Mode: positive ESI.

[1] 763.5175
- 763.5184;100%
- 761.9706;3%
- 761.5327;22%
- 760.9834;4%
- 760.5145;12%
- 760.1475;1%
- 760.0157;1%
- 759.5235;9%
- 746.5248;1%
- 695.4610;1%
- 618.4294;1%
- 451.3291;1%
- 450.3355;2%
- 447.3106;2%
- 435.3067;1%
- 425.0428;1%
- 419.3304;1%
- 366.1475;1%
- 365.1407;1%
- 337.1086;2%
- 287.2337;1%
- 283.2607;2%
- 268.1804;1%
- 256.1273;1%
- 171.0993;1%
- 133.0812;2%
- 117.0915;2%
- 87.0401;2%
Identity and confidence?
Ion formula C42H77NaO8P+; adduct and structure open. Another ion of the same compound would help confirm this. tR 324 s.

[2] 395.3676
- 395.3678;100% C29H47+ precursor
- 289.2889;2% C21H37+ (C8H10 lost)
- 283.2412;2% C21H31+ (C8H16 lost)
- 275.2692;2% C20H35+ (C9H12 lost)
- 255.2106;3% C19H27+ (C10H20 lost)
- 247.2441;2%
- 241.1925;1% C18H25+ (C11H22 lost)
- 215.1806;1% C16H23+ (C13H24 lost)
- 213.1636;3% C16H21+ (C13H26 lost)
- 201.1613;2% C15H21+ (C14H26 lost)
- 199.1468;1% C15H19+ (C14H28 lost)
- 187.1437;2%
- 173.1308;5% C13H17+
- 161.1321;2% C12H17+
- 159.1147;12% C12H15+
- 157.0999;2% C12H13+
- 149.1315;1% C11H17+
- 147.1152;4% C11H15+
- 145.0986;10%
- 135.1157;2% C10H15+
- 133.0980;6%
- 125.1289;2%
- 111.1135;2%
- 109.0974;1%
- 97.0970;2%
- 95.0816;2%
- 85.0950;2%
- 81.0647;6%
Identity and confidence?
Best ion formula, uncertain: C29H47+. tR 310 s.
Possible structures (probability): Ikshusterol, CCC(CCC(C)C1CCC2C3C(O)C=C4CC(O)CCC4(C)C3CCC12C)C(C)C as [M+H-2H2O]+, p=0.19; Stigmast-4-ene-3,6-diol, CCC(CCC(C)C1CCC2C3CC(O)C4=CC(O)CCC4(C)C3CCC12C)C(C)C as [M+H-2H2O]+, p=0.04; CCC(CCC(C)C1CCC2C3C=CC4=CC=CCC4(C)C3CCC12C)C(C)C as [M+H]+, p=0.04; other, p=0.73

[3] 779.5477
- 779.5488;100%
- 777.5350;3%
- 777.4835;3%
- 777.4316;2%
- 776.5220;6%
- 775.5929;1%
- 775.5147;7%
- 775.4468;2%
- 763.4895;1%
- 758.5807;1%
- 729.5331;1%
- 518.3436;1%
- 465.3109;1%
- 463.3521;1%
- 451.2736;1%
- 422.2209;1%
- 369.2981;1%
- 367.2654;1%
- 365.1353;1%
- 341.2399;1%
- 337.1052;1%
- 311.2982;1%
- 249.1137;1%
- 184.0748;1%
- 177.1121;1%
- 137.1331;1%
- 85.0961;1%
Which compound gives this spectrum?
Best ion formula, uncertain: C46H76NaO8+. This scan alone may not settle the call. tR 306 s.

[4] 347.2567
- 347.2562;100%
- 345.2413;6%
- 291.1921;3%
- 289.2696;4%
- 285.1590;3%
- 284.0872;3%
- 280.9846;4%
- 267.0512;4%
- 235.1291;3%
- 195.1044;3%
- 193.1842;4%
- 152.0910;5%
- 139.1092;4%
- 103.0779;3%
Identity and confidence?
Ion formula C20H36NaO3+; adduct and structure open. Another ion of the same compound would help confirm this. tR 324 s.

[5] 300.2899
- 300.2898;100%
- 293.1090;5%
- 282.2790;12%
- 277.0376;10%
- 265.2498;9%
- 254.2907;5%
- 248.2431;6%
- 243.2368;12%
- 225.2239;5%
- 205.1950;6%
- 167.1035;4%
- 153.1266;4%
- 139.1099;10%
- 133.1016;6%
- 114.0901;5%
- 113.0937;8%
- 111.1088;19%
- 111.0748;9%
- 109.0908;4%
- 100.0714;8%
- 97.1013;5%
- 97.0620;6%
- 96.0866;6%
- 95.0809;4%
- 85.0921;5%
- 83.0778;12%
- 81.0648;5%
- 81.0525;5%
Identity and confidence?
Best ion formula, uncertain: C18H38NO2+. tR 313 s.

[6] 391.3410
- 391.3437;69% C22H47O5+ precursor
- 389.3014;3%
- 389.2593;3%
- 389.2052;2%
- 378.3297;2%
- 329.3015;3%
- 287.2653;2%
- 260.1684;2%
- 238.2285;3%
- 197.2250;3%
- 196.1272;5%
- 195.1205;100% C8H19O5+ (C14H28 lost)
- 193.1131;2%
- 177.1107;13%
- 151.0959;12% C6H15O4+
- 142.1694;4%
- 141.1587;6%
- 134.0883;3%
- 133.0834;44%
- 127.1468;12% C9H19+
- 113.1311;15% C8H17+
- 107.0669;7%
- 99.1117;4%
- 95.0818;4%
- 89.0543;24%
- 88.0410;2%
- 86.0993;3%
- 85.0983;13%
Identity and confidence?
Likely formula C22H46O5 ([M+H]+, ion C22H47O5+). This scan alone may not settle the call. tR 305 s.
Possible structures for C22H46O5 [M+H]+ (probability): 2-[2-[2-(2-tetradecoxyethoxy)ethoxy]ethoxy]ethanol, CCCCCCCCCCCCCCOCCOCCOCCOCCO, p=0.28; 2-[2-[2-(2-tetradecan-6-yloxyethoxy)ethoxy]ethoxy]ethanol, CCCCCCCCC(CCCCC)OCCOCCOCCOCCO, p=0.05; 2-[2-[2-(2-tetradecan-7-yloxyethoxy)ethoxy]ethoxy]ethanol, CCCCCCCC(CCCCCC)OCCOCCOCCOCCO, p=0.03; other, p=0.64

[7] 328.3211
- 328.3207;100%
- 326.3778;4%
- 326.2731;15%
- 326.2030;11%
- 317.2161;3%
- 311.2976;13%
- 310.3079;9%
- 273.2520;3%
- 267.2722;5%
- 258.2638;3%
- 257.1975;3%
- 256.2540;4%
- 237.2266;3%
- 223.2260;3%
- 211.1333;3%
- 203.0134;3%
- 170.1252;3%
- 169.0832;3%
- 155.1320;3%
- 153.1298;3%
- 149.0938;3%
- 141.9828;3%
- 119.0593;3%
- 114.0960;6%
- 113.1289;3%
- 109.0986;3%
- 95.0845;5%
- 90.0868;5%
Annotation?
Best ion formula, uncertain: C20H42NO2+. tR 321 s.

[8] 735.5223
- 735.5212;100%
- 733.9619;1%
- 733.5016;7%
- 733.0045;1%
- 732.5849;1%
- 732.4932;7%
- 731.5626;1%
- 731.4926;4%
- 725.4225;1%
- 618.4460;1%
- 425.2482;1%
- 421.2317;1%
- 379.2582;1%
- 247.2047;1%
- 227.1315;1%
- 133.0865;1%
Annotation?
Best ion formula, uncertain: C37H76NaO12+. Another ion of the same compound would help confirm this. tR 306 s.

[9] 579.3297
- 579.3298;46% C28H52O10P+ precursor
- 524.2712;6%
- 523.2690;17% C24H44O10P+ (C4H8 lost)
- 506.2592;9%
- 505.2569;32% C24H42O9P+ (C4H10O lost)
- 450.1981;14%
- 449.1944;57% C20H34O9P+ (C8H18O lost)
- 393.1314;14% C16H26O9P+ (C12H26O lost)
- 375.1195;19%
- 349.1761;7% C16H30O6P+
- 337.0693;8% C12H18O9P+
- 320.0604;6%
- 319.0583;36%
- 293.1134;13%
- 291.0631;4%
- 281.0044;5%
- 275.0667;6%
- 263.9973;9%
- 262.9945;100%
- 244.9839;15% C8H6O7P+
- 237.0523;19%
- 234.9989;31% C7H8O7P+
- 219.0040;8% C7H8O6P+
- 216.9885;10% C7H6O6P+
- 198.9984;10% C4H8O7P+
- 188.9920;4% C6H6O5P+
- 180.9882;43% C4H6O6P+
- 162.9785;4% C4H4O5P+
Which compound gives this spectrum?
Best ion formula, uncertain: C28H52O10P+. tR 318 s.

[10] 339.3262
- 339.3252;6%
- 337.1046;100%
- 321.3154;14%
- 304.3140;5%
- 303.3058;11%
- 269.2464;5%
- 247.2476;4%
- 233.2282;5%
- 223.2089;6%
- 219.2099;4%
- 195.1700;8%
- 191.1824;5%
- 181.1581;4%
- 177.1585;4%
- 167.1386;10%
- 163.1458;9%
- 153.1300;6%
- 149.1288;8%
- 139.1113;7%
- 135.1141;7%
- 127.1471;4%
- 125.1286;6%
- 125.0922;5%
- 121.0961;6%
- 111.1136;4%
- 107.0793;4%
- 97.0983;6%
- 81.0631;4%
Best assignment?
Best ion formula, uncertain: C22H43O2+. Some main peaks are unassigned, so the spectrum may be mixed. tR 325 s.

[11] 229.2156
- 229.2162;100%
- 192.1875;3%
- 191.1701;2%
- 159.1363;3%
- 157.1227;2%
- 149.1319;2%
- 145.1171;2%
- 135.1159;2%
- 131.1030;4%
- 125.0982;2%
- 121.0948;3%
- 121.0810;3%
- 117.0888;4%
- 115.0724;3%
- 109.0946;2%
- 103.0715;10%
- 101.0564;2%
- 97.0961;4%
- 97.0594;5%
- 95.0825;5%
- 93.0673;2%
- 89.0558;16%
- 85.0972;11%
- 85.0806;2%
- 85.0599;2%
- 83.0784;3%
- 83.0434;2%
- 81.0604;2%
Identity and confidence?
Ion formula C14H29O2+; adduct and structure open. This scan alone may not settle the call. tR 305 s.

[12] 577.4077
- 577.4104;12% C34H57O7+ precursor
- 575.4135;38%
- 574.3971;2%
- 574.3488;1%
- 416.3618;3%
- 415.3595;8% C28H47O2+ (C6H10O5 lost)
- 399.3514;4%
- 398.3500;34%
- 397.3470;100% C28H45O+ (C6H12O6 lost)
- 379.3362;2%
- 337.1076;2%
- 145.0452;1%
Best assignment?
Best ion formula, uncertain: C34H57O7+. This scan alone may not settle the call. tR 306 s.
Possible structures for C34H56O7 [M+H]+ (probability): CC1CCC2(CC3CC4C5CCC6CC(OC7OC(CO)C(O)C(O)C7O)CCC6(C)C5CCC4(C)C3C2C)OC1, p=0.16; CC(C)C(C)CCC(C)C1CCC2C3CC=C4CC(OC5OC(CO)C(O)C(O)C5O)CCC4(C)C3C(=O)CC12C, p=0.10; other, p=0.74

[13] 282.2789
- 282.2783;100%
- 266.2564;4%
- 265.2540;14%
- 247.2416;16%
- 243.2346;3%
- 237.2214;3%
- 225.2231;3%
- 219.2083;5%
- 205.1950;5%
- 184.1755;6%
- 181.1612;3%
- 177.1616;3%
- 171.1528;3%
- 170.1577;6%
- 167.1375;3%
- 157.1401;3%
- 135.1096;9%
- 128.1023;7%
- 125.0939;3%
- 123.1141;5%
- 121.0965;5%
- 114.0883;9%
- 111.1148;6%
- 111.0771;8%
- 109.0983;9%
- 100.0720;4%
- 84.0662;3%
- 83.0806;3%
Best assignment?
Likely the lipid FA 18:1 amide (C18H35NO, [M+H]+). tR 313 s.

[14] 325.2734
- 325.2708;34% C20H37O3+ precursor
- 303.1693;4%
- 294.1497;4%
- 282.9077;4%
- 280.2350;19%
- 279.2320;100% C18H31O2+ (C2H6O lost)
- 261.2202;13% C18H29O+ (C2H8O2 lost)
- 252.2369;15%
- 251.2372;35% C17H31O+ (C3H6O2 lost)
- 245.2280;4%
- 233.2268;4% C17H29+ (C3H8O3 lost)
- 209.1490;4%
- 190.9994;4%
- 184.1396;5%
- 183.1372;72% C11H19O2+ (C9H18O lost)
- 169.1559;31%
- 169.1220;14% C10H17O2+ (C10H20O lost)
- 157.1027;4%
- 153.1230;7%
- 151.1472;5% C11H19+ (C9H18O3 lost)
- 141.1251;52% C9H17O+ (C11H20O2 lost)
- 139.1057;8%
- 135.1133;8%
- 123.1122;8%
- 119.0828;7%
- 109.0998;8% C8H13+
- 90.0861;5%
- 81.0668;11%
What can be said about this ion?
A weak lead: FA 18:2;O ethyl ester, C20H36O3, [M+H]+. tR 322 s.

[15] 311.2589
- 311.2566;46% C19H35O3+ precursor
- 280.2401;8%
- 279.3228;9%
- 279.2304;76% C18H31O2+ (CH4O lost)
- 263.2358;18% C18H31O+ (CH4O2 lost)
- 251.2351;36% C17H31O+ (C2H4O2 lost)
- 245.2218;33%
- 238.1688;8%
- 221.2281;14%
- 209.1574;9%
- 184.1421;12%
- 183.1359;100% C11H19O2+ (C8H16O lost)
- 181.1205;12% C11H17O2+ (C8H18O lost)
- 179.1457;9%
- 169.1570;16% C11H21O+ (C8H14O2 lost)
- 167.1430;12% C11H19O+ (C8H16O2 lost)
- 159.1370;8% C9H19O2+ (C10H16O lost)
- 153.1248;13%
- 141.1253;36% C9H17O+ (C10H18O2 lost)
- 139.1104;9% C9H15O+ (C10H20O2 lost)
- 124.1212;10%
- 123.1155;14% C9H15+ (C10H20O3 lost)
- 121.0997;19% C9H13+ (C10H22O3 lost)
- 113.0896;13%
- 107.0823;8%
- 93.0658;9%
- 83.0814;21%
- 81.0655;20%
Which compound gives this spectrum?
Best ion formula, uncertain: C19H35O3+. tR 314 s.
Possible structures for C19H34O3 [M+H]+ (probability): 3-oxo-2-pentylcyclopentane-1-octanoic acid methyl ester, CCCCCC1C(=O)CCC1CCCCCCCC(=O)OC, p=0.12; methyl 7-(2-hexyl-5-oxocyclopentyl)heptanoate, CCCCCCC1CCC(=O)C1CCCCCCC(=O)OC, p=0.03; other, p=0.85

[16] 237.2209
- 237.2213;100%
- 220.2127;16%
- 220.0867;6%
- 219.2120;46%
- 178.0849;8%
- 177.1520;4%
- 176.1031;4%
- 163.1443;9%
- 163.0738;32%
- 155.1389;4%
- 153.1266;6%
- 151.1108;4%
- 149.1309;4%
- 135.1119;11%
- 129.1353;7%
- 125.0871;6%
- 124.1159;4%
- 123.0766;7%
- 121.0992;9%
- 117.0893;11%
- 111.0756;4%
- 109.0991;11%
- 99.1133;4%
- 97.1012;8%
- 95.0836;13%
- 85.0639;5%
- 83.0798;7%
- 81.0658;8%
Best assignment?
Likely formula C16H28O ([M+H]+, ion C16H29O+). tR 312 s.

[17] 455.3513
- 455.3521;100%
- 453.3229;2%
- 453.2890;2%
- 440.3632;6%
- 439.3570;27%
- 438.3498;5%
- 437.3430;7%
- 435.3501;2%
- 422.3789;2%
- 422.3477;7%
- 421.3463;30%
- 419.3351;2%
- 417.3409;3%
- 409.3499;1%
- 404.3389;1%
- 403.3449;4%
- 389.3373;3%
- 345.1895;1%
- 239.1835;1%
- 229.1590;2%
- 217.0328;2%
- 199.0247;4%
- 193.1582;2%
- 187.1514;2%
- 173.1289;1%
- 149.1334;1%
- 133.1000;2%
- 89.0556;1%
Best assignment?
Ion formula C30H47O3+; adduct and structure open. This scan alone may not settle the call. tR 318 s.

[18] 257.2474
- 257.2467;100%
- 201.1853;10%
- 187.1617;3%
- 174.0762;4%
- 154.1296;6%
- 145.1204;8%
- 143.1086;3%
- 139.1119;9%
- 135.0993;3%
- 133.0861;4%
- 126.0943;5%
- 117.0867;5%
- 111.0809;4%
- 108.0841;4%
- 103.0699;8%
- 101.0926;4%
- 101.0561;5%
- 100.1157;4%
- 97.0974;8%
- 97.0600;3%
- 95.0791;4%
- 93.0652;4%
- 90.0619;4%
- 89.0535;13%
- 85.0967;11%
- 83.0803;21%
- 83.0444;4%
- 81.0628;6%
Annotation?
Best ion formula, uncertain: C16H33O2+. tR 326 s.

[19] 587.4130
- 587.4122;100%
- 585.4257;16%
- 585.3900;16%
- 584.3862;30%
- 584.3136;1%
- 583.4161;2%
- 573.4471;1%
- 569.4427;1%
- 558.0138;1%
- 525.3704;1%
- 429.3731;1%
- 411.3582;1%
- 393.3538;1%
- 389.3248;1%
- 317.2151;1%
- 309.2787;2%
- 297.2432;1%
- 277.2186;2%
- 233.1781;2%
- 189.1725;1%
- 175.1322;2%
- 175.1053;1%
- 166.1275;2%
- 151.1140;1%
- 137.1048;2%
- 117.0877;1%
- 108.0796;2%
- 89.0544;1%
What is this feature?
Best ion formula, uncertain: C30H60NaO9+. This scan alone may not settle the call. tR 327 s.

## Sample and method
Sample origin: Homo sapiens
Instrument: maXis
Clinical group: healthy
Material: skin
Title: DrugMetabolism
